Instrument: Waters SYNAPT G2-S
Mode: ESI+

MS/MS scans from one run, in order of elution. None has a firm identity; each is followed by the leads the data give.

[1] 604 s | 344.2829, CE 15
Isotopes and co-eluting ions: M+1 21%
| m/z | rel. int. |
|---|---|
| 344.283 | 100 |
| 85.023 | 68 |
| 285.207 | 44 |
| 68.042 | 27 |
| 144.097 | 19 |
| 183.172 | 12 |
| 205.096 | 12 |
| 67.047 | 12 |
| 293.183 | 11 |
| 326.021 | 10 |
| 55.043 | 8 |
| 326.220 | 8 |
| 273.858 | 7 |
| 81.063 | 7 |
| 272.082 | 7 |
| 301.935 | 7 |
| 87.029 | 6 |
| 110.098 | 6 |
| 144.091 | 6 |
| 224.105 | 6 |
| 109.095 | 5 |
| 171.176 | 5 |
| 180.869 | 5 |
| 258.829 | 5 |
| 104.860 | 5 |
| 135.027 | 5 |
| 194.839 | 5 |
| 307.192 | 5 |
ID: Precursor loses C3H9N to 285.207.

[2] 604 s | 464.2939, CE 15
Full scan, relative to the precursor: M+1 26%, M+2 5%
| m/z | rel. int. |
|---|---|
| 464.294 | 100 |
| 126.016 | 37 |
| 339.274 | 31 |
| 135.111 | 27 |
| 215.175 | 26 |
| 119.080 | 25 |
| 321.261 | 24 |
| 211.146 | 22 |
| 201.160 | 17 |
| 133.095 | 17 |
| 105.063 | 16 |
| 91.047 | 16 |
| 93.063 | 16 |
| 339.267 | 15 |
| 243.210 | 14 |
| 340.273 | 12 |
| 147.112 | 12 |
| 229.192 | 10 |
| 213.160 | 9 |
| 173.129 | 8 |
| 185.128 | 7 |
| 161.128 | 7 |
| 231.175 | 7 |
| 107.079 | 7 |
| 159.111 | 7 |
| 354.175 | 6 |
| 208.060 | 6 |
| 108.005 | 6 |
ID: Unknown.

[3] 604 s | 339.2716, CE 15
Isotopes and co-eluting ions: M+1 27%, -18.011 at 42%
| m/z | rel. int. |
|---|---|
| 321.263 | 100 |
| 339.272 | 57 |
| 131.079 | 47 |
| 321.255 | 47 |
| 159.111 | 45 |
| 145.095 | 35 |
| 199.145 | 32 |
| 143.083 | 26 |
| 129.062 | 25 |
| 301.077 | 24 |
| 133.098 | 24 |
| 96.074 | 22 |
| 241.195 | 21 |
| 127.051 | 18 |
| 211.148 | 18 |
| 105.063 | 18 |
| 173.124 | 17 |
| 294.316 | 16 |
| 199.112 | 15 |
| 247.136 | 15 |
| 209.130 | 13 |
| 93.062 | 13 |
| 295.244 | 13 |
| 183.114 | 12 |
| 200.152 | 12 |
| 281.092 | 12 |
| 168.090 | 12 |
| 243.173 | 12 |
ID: Precursor loses H2O to 321.263.

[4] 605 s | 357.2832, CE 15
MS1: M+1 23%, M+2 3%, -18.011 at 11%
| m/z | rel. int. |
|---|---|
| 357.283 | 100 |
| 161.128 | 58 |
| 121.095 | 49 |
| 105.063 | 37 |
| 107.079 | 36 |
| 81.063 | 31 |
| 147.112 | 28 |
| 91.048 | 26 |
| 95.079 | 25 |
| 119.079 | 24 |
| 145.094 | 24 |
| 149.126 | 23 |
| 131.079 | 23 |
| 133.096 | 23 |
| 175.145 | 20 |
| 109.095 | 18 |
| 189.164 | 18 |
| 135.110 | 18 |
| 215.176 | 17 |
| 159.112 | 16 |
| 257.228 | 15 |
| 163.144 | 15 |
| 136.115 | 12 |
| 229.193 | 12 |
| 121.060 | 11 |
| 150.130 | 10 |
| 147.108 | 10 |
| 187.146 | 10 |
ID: Unassigned.

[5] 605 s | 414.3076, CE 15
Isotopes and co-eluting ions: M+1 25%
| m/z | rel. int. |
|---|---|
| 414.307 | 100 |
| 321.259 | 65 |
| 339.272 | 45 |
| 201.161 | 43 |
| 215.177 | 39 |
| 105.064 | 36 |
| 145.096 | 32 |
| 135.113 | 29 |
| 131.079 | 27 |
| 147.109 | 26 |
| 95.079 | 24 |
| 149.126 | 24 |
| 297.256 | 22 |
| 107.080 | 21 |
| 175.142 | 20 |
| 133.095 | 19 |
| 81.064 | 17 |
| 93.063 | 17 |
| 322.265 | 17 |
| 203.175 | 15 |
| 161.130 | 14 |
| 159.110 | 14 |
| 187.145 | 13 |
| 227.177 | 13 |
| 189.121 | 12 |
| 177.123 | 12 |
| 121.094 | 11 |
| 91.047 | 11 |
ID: Not annotated.

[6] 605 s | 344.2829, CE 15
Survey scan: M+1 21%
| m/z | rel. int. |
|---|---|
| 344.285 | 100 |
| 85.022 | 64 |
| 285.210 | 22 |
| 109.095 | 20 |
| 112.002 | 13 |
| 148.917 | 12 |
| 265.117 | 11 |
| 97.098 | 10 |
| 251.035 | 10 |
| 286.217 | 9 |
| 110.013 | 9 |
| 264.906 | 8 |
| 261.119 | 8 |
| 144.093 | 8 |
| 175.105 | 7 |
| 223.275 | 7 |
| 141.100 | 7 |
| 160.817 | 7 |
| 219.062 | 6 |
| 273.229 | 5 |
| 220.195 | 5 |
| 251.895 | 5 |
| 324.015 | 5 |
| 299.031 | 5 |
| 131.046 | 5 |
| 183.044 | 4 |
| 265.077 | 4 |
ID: Precursor loses C3H9N to 285.210.

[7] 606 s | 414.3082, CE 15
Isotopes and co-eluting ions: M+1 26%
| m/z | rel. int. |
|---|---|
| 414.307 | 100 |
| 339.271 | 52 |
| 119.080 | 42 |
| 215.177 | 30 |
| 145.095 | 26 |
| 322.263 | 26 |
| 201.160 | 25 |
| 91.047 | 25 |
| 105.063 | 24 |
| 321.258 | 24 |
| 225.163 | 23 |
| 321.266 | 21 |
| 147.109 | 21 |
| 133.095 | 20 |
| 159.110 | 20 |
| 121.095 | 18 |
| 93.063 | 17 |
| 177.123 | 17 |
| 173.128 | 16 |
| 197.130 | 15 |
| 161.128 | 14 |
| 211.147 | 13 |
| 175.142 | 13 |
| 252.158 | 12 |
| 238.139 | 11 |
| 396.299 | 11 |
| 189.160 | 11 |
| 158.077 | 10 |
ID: Precursor loses H2O to 396.299.

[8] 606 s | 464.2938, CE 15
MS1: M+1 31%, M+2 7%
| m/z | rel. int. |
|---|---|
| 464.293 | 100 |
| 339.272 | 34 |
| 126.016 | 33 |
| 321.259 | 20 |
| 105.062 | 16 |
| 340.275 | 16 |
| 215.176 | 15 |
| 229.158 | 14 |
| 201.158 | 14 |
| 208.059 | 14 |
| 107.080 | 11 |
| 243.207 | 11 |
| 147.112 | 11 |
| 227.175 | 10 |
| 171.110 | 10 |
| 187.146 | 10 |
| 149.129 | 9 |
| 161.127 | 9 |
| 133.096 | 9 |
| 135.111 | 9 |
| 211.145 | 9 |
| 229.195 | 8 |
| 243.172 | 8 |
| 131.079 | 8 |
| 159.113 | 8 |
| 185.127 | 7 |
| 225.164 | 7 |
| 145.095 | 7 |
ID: Not annotated.

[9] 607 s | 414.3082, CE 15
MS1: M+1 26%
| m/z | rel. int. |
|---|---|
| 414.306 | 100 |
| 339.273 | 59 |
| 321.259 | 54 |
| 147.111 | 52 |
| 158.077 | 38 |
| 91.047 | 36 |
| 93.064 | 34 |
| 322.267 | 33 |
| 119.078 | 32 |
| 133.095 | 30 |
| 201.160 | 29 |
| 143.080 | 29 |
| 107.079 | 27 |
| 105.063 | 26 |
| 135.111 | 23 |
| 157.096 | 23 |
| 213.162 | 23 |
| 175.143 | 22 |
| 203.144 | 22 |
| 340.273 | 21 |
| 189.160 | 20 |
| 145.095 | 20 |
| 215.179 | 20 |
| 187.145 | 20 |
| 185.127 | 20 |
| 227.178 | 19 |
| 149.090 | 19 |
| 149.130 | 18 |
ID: Precursor loses C2H5NO2 to 339.273.

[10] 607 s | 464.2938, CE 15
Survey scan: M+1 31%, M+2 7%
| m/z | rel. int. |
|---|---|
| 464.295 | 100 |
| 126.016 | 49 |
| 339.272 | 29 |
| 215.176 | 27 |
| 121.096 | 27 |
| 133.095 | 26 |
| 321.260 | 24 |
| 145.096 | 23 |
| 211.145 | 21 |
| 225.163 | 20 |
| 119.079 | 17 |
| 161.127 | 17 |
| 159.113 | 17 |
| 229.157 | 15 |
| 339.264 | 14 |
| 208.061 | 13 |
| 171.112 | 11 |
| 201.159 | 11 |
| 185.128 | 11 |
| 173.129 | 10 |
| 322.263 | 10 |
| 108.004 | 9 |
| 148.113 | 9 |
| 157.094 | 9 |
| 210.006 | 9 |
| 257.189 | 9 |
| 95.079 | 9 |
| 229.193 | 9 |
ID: Unassigned.

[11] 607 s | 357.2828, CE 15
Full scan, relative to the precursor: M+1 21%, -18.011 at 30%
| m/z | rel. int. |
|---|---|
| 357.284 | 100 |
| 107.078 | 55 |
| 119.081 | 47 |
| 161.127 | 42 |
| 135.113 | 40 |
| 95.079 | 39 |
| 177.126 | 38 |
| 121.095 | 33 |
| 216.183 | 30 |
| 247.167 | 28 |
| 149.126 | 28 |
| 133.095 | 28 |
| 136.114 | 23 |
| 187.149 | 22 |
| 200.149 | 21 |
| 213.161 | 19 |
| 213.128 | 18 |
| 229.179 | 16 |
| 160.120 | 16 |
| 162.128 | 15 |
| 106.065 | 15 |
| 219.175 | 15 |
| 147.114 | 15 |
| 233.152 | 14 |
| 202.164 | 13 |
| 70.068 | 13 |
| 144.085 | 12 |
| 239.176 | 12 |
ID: Unknown.

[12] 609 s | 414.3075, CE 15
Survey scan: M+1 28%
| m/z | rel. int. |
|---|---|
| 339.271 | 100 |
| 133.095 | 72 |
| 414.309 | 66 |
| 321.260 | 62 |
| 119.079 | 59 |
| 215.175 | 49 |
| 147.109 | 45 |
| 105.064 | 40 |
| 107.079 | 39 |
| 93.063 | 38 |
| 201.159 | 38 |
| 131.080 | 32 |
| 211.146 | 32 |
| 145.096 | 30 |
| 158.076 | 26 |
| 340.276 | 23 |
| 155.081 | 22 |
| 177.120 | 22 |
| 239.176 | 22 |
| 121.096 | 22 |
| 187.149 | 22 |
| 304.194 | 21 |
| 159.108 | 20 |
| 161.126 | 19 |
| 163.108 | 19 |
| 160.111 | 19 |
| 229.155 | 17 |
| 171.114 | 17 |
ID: Not annotated.

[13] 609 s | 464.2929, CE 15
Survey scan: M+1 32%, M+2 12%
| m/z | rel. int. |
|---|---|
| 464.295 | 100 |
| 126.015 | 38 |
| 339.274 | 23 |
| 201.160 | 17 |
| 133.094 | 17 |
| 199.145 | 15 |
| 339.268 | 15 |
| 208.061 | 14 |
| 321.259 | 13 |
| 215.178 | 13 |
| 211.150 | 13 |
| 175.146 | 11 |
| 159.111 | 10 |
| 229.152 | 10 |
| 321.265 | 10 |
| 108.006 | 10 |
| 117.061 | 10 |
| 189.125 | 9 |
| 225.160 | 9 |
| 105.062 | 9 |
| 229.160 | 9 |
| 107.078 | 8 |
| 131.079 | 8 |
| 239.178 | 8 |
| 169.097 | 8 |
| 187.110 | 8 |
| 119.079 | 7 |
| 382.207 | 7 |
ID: Formula candidates: C25H42N3O3S+ (score 0.17, explains 94%).

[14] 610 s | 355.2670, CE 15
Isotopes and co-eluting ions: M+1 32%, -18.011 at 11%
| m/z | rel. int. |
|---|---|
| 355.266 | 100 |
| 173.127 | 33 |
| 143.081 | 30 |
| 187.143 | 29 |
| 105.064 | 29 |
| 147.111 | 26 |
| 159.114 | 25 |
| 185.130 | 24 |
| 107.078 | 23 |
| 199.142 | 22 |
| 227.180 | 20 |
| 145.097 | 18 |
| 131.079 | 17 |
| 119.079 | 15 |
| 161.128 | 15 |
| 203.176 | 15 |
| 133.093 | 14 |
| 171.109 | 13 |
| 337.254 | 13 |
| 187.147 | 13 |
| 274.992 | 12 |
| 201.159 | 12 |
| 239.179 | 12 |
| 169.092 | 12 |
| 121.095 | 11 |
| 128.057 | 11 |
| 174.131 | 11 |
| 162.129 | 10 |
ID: Precursor loses H2O to 337.254.

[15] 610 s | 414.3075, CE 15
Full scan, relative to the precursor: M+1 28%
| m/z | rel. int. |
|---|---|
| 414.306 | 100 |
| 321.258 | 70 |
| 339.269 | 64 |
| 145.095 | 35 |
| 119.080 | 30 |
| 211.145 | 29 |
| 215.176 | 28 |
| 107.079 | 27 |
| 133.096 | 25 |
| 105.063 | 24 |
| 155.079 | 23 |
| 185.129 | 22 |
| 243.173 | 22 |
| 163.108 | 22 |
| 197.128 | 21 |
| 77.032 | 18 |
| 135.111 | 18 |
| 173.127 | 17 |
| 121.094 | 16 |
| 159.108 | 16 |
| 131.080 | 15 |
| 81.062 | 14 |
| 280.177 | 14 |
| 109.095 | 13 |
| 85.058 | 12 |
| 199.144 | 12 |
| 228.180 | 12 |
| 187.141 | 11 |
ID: Unassigned.
